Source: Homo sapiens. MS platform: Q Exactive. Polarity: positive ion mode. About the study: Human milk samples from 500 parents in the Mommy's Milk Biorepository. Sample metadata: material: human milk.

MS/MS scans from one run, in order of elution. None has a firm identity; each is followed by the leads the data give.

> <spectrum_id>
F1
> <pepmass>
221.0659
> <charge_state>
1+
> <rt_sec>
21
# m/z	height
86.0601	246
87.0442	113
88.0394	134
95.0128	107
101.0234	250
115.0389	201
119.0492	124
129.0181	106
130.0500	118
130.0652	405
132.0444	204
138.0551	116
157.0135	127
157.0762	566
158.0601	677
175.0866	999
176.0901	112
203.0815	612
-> Fragments with one fitting formula: 138.0551 C7H8NO2+, 130.0500 C5H8NO3+, 129.0181 C5H5O4+, 115.0389 C5H7O3+, 101.0234 C4H5O3+, 88.0394 C3H6NO2+, 87.0442 C4H7O2+, 86.0601 C4H8NO+. Formula: undetermined. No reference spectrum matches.

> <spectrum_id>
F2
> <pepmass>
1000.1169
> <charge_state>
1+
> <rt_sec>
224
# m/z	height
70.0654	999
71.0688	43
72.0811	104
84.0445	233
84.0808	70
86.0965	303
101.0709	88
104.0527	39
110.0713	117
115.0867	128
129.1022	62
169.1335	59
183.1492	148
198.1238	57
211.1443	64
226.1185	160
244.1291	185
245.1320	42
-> Fragments with one fitting formula: 169.1335 C9H17N2O+, 129.1022 C6H13N2O+, 115.0867 C5H11N2O+, 110.0713 C5H8N3+, 101.0709 C4H9N2O+, 86.0965 C5H12N+, 84.0808 C5H10N+, 84.0445 C4H6NO+, 72.0811 C4H10N+, 70.0654 C4H8N+. Commonly read as 86.0965 (leucine or isoleucine immonium), 84.0445 (glutamate or glutamine fragment), 70.0654 (proline immonium), though other structures fit. Formula: undetermined. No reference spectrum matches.

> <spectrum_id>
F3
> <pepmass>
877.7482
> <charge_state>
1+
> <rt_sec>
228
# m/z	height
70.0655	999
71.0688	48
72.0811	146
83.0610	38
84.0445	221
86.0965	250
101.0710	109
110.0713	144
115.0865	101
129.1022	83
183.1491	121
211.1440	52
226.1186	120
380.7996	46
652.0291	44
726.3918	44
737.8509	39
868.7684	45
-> Fragments with one fitting formula: 129.1022 C6H13N2O+, 115.0865 C5H11N2O+, 110.0713 C5H8N3+, 101.0710 C4H9N2O+, 86.0965 C5H12N+, 84.0445 C4H6NO+, 72.0811 C4H10N+, 70.0655 C4H8N+. Commonly read as 86.0965 (leucine or isoleucine immonium), 84.0445 (glutamate or glutamine fragment), 70.0655 (proline immonium), though other structures fit. Formula: undetermined. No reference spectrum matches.

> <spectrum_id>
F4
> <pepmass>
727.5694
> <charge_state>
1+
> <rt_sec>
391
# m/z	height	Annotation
57.0704	61	C4H9+
67.0546	104	C5H7+
69.0702	77	C5H9+
81.0701	204	C6H9+
83.0857	113	C6H11+
86.0965	243	C5H12N+
93.0700	85	C7H9+
95.0856	181	C7H11+
97.1012	62	C7H13+
109.1012	83	C8H13+
121.1012	60	C9H13+
146.9818	340	C2H5NaO4P+
184.0734	999
337.2736	464
338.2768	145
339.2895	132
390.2764	101
392.2926	59
-> Tentative composition C39H81N2NaO6P+. Estimated probability 0.52.
